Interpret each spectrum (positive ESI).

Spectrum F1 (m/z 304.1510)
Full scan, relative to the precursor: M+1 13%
* (304.1524) 28 [C12H22N3O6+ (precursor)]
* (286.1400) 72 [C12H20N3O5+ (H2O lost)]
* (240.1343) 6 [C11H18N3O3+ (CH2O2 + H2O lost)]
* (203.1028) 6 [C8H15N2O4+]
* (185.0923) 100 [C8H13N2O3+]
* (175.1190) 8
* (157.0974) 6 [C7H13N2O2+]
* (142.0976) 11 [C6H12N3O+]
* (141.1024) 9 [C7H13N2O+]
* (114.0551) 24 [C5H8NO2+]
Annotation: [M+H]+ of C12H21N3O6, probably Nicotianamine, NC(CCNC(CCN1CCC1C(=O)O)C(=O)O)C(=O)O. Likely class: Carboxylic acids and derivatives. Observed at 590 s. Energy setting: 30.
Structure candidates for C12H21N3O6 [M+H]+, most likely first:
76% Nicotianamine, NC(CCNC(CCN1CCC1C(=O)O)C(=O)O)C(=O)O
24% something else

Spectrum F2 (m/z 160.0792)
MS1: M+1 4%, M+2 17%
* (160.0788) 83 [C7H14NOS+ (precursor)]
* (142.9960) 21
* (132.0656) 19
* (115.0577) 20 [C6H11S+ (CH3NO lost)]
* (114.0551) 21
* (96.0809) 100 [C6H10N+ (CH4OS lost)]
* (95.0493) 40 [C6H7O+ (CH7NS lost)]
* (69.0701) 34 [C5H9+ (C2H5NOS lost)]
* (67.0545) 29 [C5H7+ (C2H7NOS lost)]
* (65.0058) 22 [CH5OS+ (C6H9N lost)]
Annotation: Ion C7H14NOS+, likely [M+H]+ of C7H13NOS; structure open. Observed at 590 s. Energy setting: 30.
Structure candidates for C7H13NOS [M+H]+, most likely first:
61% 6-methylsulfinylhexanenitrile, C[S+]([O-])CCCCCC#N
7% 6-(methylthio)hexanenitrile oxide, CSCCCCCC#[N+][O-]
32% something else

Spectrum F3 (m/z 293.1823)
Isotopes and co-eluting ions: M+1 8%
* (293.1821) 100 [C11H25N4O5+ (precursor)]
* (257.1611) 15 [C11H21N4O3+ (2 H2O lost)]
* (216.1233) 15 [C10H18NO4+ (CH7N3O lost)]
* (203.1505) 23 [C8H19N4O2+ (C3H6O3 lost)]
* (173.1400) 31 [C7H17N4O+]
* (160.0606) 61 [C6H10NO4+]
* (132.0656) 28 [C5H10NO3+]
* (114.1027) 39 [C5H12N3+]
* (72.0809) 7 [C4H10N+]
* (70.0653) 11 [C4H8N+]
Annotation: Ion C11H25N4O5+, likely [M+H]+ of C11H24N4O5; structure open. Observed at 591 s. Energy setting: 30.

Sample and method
Organism or sample type: Arabidopsis thaliana
Mass spectrometer: Thermo Q Exactive HF hybrid Orbitrap
Sample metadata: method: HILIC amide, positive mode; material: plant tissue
Study: Arabidopsis Nit1 knockout metabolomics
Accession: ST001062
